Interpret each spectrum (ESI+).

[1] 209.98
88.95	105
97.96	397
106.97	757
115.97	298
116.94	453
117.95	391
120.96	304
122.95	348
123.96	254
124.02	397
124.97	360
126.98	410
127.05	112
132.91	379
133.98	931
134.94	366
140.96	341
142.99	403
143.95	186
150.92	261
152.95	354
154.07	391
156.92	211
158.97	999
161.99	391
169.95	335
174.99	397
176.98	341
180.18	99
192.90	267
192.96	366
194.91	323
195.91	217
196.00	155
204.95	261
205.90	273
Reads as inorganic or metal-containing ion. Observed at 4.6 min.

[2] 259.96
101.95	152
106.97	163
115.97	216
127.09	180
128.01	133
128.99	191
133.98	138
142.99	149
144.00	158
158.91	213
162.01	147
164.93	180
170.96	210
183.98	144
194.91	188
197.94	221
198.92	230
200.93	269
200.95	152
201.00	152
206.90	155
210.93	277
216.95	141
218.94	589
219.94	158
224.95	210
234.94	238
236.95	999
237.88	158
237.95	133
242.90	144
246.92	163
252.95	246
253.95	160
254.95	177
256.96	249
Reads as inorganic or metal-containing ion. Observed at 4.6 min.

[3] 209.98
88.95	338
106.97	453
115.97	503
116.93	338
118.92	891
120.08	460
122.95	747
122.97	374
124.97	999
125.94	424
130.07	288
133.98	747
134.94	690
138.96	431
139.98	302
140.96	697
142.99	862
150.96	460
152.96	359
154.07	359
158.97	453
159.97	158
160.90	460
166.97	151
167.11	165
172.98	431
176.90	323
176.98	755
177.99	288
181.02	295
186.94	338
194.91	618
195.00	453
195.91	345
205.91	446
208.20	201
Reads as inorganic or metal-containing ion. Observed at 4.6 min.

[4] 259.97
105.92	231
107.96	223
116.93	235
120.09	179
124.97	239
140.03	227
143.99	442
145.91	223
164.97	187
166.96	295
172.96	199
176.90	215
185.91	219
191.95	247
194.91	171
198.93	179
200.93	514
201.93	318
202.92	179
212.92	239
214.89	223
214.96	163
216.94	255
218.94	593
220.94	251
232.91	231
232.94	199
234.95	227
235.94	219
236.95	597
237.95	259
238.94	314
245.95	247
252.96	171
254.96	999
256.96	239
Reads as inorganic or metal-containing ion. Observed at 4.6 min.

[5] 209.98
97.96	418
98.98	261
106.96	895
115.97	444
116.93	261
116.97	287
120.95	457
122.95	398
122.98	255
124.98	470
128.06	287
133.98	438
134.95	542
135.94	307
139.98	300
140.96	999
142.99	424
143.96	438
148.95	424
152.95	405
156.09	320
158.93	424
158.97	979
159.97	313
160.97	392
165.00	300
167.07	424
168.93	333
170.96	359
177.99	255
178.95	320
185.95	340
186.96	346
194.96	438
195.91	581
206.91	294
Reads as inorganic or metal-containing ion. Observed at 4.7 min.

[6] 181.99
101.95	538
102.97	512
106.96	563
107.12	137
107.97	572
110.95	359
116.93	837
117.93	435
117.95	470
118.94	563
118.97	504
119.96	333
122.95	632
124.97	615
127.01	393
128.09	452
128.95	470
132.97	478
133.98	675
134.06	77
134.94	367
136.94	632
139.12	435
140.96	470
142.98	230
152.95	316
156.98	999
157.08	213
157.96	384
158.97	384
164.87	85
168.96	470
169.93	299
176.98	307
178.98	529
Reads as inorganic or metal-containing ion. Observed at 4.7 min.

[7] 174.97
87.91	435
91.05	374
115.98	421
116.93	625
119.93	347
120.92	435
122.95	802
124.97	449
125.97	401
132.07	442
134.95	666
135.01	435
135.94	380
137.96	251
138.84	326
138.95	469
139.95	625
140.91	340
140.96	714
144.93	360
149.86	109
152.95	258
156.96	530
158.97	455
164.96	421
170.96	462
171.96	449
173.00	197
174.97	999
Reads as inorganic or metal-containing ion. Observed at 4.7 min.

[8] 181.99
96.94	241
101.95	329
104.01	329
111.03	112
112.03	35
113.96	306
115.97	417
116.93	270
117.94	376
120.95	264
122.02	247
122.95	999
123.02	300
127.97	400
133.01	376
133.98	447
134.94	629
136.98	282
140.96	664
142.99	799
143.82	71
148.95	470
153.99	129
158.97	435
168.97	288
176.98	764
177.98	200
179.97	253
Reads as inorganic or metal-containing ion. Observed at 4.7 min.

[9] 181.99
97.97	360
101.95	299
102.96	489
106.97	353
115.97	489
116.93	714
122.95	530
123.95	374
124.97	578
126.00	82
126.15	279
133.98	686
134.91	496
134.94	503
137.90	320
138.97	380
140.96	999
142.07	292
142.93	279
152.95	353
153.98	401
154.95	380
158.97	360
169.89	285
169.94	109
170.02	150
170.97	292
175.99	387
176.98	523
Reads as inorganic or metal-containing ion. Observed at 4.7 min.

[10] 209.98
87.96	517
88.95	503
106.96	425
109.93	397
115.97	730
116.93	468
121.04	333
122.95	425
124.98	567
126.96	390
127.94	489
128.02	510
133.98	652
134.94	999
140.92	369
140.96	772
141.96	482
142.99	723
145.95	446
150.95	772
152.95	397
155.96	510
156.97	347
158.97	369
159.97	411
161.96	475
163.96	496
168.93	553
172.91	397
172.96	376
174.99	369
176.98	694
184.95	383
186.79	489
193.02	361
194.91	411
Reads as inorganic or metal-containing ion. Observed at 4.8 min.

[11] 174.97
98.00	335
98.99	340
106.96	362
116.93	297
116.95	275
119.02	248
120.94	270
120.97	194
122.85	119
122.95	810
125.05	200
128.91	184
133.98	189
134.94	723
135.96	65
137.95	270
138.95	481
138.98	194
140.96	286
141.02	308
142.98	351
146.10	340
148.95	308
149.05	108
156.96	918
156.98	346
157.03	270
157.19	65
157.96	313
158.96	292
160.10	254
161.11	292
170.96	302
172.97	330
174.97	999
Reads as inorganic or metal-containing ion. Observed at 4.8 min.

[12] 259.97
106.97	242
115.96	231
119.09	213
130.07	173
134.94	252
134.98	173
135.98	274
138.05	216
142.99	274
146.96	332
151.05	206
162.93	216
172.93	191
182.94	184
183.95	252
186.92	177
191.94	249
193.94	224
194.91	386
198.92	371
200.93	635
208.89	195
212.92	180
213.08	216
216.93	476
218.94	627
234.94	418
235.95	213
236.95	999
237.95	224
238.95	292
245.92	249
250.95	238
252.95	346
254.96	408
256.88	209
Reads as inorganic or metal-containing ion. Observed at 4.8 min.

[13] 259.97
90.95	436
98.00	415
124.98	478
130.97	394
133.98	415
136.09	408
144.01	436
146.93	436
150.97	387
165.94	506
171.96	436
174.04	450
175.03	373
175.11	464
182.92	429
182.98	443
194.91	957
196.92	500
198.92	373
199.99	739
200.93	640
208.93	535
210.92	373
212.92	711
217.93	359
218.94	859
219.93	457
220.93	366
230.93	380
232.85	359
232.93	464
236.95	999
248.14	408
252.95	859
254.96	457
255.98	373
Reads as inorganic or metal-containing ion. Observed at 4.8 min.

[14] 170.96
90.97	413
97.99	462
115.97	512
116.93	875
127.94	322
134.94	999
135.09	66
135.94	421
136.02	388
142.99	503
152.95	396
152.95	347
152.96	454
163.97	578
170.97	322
Reads as inorganic or metal-containing ion. Observed at 4.9 min.

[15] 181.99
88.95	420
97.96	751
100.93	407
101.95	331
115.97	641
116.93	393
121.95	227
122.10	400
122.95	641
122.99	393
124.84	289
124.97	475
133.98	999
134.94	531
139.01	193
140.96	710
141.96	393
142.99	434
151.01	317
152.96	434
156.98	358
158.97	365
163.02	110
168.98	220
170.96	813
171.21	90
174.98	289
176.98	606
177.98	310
Reads as inorganic or metal-containing ion. Observed at 4.9 min.

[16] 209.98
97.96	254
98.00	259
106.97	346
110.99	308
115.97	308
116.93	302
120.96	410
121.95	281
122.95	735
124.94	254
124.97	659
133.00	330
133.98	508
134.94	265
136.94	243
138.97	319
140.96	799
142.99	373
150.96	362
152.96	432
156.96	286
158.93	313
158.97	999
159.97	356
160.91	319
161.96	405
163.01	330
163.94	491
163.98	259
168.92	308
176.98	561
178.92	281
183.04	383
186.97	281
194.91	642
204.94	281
Reads as inorganic or metal-containing ion. Observed at 4.9 min.

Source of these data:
Organism or sample type: Homo sapiens
Acquired on: maXis
Preparation in this study: Sputum extracted sequentially with ethyl acetate then methanol, dried and redissolved in methanol. Bruker maXis qTOF, water/acetonitrile gradient with 0.1% formic acid, 840 s run, positive ion data-dependent MS/MS.
Sample: clinical group: cystic fibrosis; material: sputum; extract: ethyl acetate then methanol; method: Bruker maXis qTOF, positive mode, LC-MS/MS
Dataset: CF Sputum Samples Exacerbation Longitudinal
